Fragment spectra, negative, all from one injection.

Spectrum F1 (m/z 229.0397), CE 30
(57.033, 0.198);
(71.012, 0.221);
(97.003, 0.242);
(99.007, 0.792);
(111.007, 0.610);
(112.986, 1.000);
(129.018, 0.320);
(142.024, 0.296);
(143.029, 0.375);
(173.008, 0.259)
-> Ion formula probably C6H6N5O5-. What was isolated is the M+1 isotope of that ion. The spectrum may be mixed. RT = 6.6 min

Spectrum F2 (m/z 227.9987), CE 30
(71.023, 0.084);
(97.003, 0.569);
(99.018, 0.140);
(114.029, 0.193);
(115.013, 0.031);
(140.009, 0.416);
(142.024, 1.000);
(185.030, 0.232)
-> Ion C6H8ClO7-, likely [M-H]- of C6H9ClO7; structure open. What was isolated is the M+1 isotope of that ion. The spectrum may be mixed. RT = 6.6 min

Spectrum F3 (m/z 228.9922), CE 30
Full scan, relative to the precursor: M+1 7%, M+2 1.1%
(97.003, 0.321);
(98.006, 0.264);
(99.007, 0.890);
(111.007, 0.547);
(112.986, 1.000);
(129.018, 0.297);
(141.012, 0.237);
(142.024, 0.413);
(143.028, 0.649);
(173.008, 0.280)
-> Ion C6H8ClO7-, likely [M-H]- of C6H9ClO7; structure open. What was isolated is the M+2 isotope of that ion. RT = 6.7 min

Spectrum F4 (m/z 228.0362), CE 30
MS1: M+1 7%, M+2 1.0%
(71.023, 0.090) [C2H3N2O-];
(97.003, 0.589) [C3HN2O2-];
(99.018, 0.143) [C3H3N2O2-];
(114.029, 0.209) [C3H4N3O2-];
(115.013, 0.033);
(140.008, 0.420) [C4H2N3O3- (loss of C2H4N2O2)];
(142.024, 1.000) [C4H4N3O3- (loss of C2H2N2O2)];
(185.030, 0.251) [C5H5N4O4- (loss of HNCO)];
(228.036, 0.042) [C6H6N5O5- (precursor)]
-> Ion formula probably C6H6N5O5-. RT = 6.7 min

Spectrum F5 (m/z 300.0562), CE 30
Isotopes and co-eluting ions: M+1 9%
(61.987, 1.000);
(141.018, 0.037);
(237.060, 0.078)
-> Reads as inorganic or metal-containing ion. RT = 6.7 min

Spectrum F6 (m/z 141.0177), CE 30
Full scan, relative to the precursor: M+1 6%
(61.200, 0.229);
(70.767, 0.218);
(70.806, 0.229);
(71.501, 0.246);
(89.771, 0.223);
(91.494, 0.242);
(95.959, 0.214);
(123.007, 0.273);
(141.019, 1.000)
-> Ion formula probably C6H5O4-. Another ion of the same compound would help confirm this. Some main peaks are unassigned, so the spectrum may be mixed. RT = 6.7 min

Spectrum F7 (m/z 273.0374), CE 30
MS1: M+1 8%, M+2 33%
(59.012, 0.033);
(69.033, 0.046) [C4H5O-];
(75.007, 0.116) [C2H3O3-];
(97.028, 0.079) [C5H5O2-];
(111.007, 0.063) [C5H3O3-];
(129.018, 0.077) [C5H5O4-];
(141.018, 0.685) [C6H5O4-];
(201.039, 0.098) [C8H9O6- (loss of H5ClO2)];
(237.060, 1.000) [C8H13O8- (loss of HCl)]
-> Ion C8H14ClO8-, likely [M+Cl]- of C8H14O8; structure open. RT = 6.8 min.
Candidates for C8H14O8 [M+Cl]-, with the chance of each: 3,4,5-trihydroxy-6-(1,2,3-trihydroxypropyl)oxan-2-one, O=C1OC(C(O)C(O)CO)C(O)C(O)C1O (0.09); O=C1OC(C(O)C(O)C(O)CO)C(O)C1O (0.09); O=C(O)C(=O)CC(O)C(O)C(O)C(O)CO (0.05); 1,2,3,6,7,8-hexahydroxyoctane-4,5-dione, O=C(C(=O)C(O)C(O)CO)C(O)C(O)CO (0.05); 3-Deoxy-manno-oct-2-ulosonic acid, O=C(O)C1(O)CC(O)C(O)C(C(O)CO)O1 (0.05); other (0.67)

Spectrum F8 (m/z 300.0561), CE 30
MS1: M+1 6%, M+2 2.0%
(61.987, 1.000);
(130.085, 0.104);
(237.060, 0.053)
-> Reads as inorganic or metal-containing ion. RT = 6.8 min

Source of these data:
Organism: Homo sapiens
Mass spectrometer: Thermo Q Exactive Plus Orbitrap
Study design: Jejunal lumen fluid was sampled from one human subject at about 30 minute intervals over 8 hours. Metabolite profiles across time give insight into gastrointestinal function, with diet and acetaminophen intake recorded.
Sample: time: time point 7; method: HILIC, negative mode; material: jejunum lumen supernatant; factor: Time point 7
Study: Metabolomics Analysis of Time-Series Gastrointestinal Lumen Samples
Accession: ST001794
